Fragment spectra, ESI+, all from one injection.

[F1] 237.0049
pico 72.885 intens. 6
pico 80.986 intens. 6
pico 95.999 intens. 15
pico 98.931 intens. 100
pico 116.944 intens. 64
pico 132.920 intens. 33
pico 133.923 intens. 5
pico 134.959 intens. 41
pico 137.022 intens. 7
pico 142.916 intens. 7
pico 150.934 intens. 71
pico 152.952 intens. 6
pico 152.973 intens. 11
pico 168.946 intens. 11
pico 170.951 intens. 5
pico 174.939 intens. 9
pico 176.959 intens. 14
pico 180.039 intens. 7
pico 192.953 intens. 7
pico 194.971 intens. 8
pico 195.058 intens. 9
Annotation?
Reads as inorganic or metal-containing ion. Retention 5 s.

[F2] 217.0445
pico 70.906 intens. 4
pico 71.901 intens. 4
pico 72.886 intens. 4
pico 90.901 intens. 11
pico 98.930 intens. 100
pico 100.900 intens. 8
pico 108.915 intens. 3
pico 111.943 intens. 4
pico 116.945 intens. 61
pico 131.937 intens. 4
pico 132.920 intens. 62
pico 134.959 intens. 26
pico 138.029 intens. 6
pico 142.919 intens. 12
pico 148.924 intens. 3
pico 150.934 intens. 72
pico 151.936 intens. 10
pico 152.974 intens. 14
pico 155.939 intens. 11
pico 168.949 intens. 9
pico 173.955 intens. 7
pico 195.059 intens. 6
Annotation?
Reads as inorganic or metal-containing ion. Retention 9 s.

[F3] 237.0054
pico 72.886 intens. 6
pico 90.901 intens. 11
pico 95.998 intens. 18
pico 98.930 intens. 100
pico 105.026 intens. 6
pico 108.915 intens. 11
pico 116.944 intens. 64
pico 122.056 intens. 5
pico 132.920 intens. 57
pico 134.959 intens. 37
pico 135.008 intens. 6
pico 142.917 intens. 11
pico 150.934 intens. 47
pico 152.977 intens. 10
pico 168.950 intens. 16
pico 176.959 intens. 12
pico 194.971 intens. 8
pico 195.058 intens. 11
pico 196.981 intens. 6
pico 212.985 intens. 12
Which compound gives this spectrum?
Reads as inorganic or metal-containing ion. Retention 11 s.

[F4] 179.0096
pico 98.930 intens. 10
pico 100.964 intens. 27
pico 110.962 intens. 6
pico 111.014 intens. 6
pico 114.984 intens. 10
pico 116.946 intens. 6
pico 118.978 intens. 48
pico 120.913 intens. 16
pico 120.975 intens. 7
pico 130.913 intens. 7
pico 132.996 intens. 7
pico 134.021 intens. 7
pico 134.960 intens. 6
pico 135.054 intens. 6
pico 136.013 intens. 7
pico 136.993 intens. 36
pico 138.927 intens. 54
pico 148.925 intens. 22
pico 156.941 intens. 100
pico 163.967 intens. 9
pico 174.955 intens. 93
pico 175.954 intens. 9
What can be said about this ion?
Reads as inorganic or metal-containing ion. Retention 13 s.

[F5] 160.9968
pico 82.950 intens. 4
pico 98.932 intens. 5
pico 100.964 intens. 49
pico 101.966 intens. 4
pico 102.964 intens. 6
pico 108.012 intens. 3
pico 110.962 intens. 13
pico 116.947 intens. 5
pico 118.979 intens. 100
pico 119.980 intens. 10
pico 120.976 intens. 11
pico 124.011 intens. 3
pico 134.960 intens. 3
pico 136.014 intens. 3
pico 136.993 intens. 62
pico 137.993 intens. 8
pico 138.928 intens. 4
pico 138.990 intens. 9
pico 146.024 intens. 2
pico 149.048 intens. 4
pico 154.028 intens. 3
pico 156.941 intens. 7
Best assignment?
Reads as inorganic or metal-containing ion. Retention 13 s.

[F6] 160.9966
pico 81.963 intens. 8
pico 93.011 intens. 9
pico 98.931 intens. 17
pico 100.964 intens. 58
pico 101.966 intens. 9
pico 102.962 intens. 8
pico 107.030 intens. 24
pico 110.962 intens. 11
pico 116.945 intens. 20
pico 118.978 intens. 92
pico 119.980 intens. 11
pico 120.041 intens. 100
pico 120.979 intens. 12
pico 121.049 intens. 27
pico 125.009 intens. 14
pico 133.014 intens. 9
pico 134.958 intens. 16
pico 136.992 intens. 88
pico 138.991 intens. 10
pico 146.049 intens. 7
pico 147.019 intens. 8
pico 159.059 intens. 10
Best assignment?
Reads as inorganic or metal-containing ion. This scan alone may not settle the call. Retention 22 s.

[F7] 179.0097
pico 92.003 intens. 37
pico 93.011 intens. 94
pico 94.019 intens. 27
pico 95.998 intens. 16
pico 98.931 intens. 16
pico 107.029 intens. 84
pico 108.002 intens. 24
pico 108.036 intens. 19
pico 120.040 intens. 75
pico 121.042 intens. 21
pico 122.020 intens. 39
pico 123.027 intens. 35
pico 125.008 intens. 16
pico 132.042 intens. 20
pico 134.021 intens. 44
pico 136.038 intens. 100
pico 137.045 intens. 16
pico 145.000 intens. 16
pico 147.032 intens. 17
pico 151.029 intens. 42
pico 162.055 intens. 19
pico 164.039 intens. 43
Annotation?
Reads as inorganic or metal-containing ion. This scan alone may not settle the call. Retention 24 s.

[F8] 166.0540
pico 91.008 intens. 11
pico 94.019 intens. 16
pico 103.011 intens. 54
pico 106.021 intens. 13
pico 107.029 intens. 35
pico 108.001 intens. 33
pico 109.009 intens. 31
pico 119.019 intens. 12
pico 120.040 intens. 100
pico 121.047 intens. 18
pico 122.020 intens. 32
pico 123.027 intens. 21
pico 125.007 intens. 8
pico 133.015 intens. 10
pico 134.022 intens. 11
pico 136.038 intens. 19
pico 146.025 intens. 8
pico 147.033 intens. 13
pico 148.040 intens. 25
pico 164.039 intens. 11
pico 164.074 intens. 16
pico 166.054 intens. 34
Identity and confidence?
No formula scored well. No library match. Retention 29 s.

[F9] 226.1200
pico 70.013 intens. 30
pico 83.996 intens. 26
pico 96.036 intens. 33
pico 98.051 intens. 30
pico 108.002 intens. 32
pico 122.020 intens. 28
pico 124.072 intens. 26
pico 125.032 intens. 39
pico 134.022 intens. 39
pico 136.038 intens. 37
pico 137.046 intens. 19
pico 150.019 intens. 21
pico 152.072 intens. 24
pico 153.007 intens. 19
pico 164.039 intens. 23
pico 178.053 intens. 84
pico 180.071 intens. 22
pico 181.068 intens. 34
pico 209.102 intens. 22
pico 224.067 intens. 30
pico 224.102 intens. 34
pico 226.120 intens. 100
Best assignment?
Tentative composition C10H16N3O3+. Much of the strong signal is not assigned to this ion. Retention 29 s.

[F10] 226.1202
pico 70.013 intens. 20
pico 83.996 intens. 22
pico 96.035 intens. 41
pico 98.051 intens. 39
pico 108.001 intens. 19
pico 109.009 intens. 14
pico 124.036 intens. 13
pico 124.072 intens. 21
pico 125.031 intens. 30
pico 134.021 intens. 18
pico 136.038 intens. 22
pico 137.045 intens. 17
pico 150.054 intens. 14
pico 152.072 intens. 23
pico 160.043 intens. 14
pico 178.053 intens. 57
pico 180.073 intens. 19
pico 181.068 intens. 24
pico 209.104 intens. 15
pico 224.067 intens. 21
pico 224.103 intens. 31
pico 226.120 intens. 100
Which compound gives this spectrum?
Tentative composition C10H16N3O3+. Much of the strong signal is not assigned to this ion. Retention 30 s.

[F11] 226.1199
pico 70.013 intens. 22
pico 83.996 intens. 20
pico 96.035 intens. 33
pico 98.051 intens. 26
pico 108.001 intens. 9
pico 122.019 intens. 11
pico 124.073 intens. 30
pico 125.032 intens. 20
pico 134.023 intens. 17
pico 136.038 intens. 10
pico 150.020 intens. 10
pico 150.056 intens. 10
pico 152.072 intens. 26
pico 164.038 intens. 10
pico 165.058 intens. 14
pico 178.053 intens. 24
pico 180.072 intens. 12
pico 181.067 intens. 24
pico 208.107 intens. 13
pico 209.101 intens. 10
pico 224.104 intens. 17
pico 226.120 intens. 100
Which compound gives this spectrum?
Tentative composition C10H16N3O3+. Retention 31 s.

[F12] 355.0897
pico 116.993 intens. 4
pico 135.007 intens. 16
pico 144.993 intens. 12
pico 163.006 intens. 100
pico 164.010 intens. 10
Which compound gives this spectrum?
Ranked ion formulas (unconfirmed): C16H14F3N2O4+ (score 0.14, explains 96%). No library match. Retention 34 s.

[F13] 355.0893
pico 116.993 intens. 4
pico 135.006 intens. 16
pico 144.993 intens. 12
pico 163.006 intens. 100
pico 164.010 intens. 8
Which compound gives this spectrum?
Ranked ion formulas (unconfirmed): C16H14F3N2O4+ (score 0.08, explains 96%). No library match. Retention 35 s.

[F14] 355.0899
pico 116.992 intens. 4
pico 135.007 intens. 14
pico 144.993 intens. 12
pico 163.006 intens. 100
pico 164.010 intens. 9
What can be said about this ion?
Ranked ion formulas (unconfirmed): C11H20N2O9P+ (score 0.10, explains 100%). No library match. Retention 37 s.

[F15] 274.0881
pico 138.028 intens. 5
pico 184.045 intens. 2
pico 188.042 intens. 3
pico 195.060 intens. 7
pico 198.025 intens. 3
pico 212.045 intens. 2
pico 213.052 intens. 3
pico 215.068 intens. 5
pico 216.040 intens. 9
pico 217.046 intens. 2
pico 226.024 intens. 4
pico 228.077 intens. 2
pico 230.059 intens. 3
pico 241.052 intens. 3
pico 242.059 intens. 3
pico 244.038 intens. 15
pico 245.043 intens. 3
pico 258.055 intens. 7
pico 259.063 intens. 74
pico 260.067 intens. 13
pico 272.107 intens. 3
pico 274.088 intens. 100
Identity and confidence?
Ranked ion formulas (unconfirmed): C18H12NO2+ (score 0.80, explains 41%). Top candidate: [M+H]+ of C18H11NO2. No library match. Retention 41 s.

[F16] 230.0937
pico 137.023 intens. 2
pico 144.044 intens. 3
pico 154.030 intens. 2
pico 172.045 intens. 7
pico 186.060 intens. 2
pico 200.043 intens. 33
pico 201.046 intens. 5
pico 214.060 intens. 4 <C11H8N3O2+ loss of CH4>
pico 215.069 intens. 100 <C11H9N3O2+•>
pico 216.071 intens. 13
pico 230.094 intens. 61 <C12H12N3O2+ (precursor)>
What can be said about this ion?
Tentative composition C12H12N3O2+. Retention 42 s.

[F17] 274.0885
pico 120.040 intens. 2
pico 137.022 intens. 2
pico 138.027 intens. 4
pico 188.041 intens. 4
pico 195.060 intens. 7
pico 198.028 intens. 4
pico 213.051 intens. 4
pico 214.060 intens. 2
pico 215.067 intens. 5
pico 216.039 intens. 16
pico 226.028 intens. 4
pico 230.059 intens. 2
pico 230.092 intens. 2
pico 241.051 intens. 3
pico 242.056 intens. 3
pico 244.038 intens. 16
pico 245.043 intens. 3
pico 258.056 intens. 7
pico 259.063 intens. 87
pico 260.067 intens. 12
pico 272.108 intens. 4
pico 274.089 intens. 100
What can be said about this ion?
Ranked ion formulas (unconfirmed): C18H12NO2+ (score 0.22, explains 42%). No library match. Retention 43 s.

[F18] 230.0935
pico 120.039 intens. 2
pico 137.023 intens. 3
pico 144.043 intens. 3
pico 154.031 intens. 4
pico 172.044 intens. 8
pico 182.030 intens. 2
pico 186.062 intens. 2
pico 200.043 intens. 35
pico 201.046 intens. 4
pico 214.063 intens. 3
pico 215.069 intens. 100 <C11H9N3O2+•>
pico 216.071 intens. 14
pico 217.078 intens. 2
pico 230.094 intens. 65 <C12H12N3O2+ (precursor)>
What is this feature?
Tentative composition C12H12N3O2+. Retention 45 s.

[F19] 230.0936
pico 137.023 intens. 3
pico 154.030 intens. 3
pico 172.045 intens. 8
pico 188.985 intens. 2
pico 200.043 intens. 32
pico 201.046 intens. 5
pico 214.060 intens. 4
pico 215.068 intens. 100 <C11H9N3O2+•>
pico 216.072 intens. 14
pico 230.094 intens. 63 <C12H12N3O2+ (precursor)>
Which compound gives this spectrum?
Tentative composition C12H12N3O2+. Retention 47 s.

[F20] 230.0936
pico 137.023 intens. 2
pico 154.031 intens. 2
pico 172.045 intens. 5
pico 182.029 intens. 2
pico 200.043 intens. 31
pico 201.046 intens. 4
pico 214.060 intens. 4
pico 215.068 intens. 100 <C11H9N3O2+•>
pico 216.072 intens. 13
pico 230.094 intens. 61 <C12H12N3O2+ (precursor)>
Which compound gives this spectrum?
Tentative composition C12H12N3O2+. Retention 49 s.

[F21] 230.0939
pico 154.030 intens. 3
pico 172.044 intens. 8
pico 182.030 intens. 2
pico 200.043 intens. 37
pico 201.047 intens. 5
pico 214.061 intens. 4 <C11H8N3O2+ loss of CH4>
pico 215.068 intens. 100 <C11H9N3O2+•>
pico 216.072 intens. 12
pico 230.094 intens. 60 <C12H12N3O2+ (precursor)>
Best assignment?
Tentative composition C12H12N3O2+. Retention 54 s.

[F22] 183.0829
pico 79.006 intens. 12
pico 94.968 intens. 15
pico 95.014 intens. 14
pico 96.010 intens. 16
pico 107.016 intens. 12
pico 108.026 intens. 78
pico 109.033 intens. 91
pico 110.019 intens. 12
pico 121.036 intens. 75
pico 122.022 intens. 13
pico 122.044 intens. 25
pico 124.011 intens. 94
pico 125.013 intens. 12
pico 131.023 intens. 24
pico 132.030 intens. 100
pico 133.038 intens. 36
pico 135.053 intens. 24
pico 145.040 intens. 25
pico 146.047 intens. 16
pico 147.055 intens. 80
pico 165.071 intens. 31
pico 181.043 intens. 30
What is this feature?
Mass differences fit H2O to 165.071. No formula scored well. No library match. Retention 60 s.

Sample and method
Source: Pseudomonas fluorescens
MS platform: impact HD
Extract: 50% methanol in water
Time: day 2
Material: ground coffee culture extract
Project: Paenibacillus and Pseudomonas | coffee culture | MS POS
Accession: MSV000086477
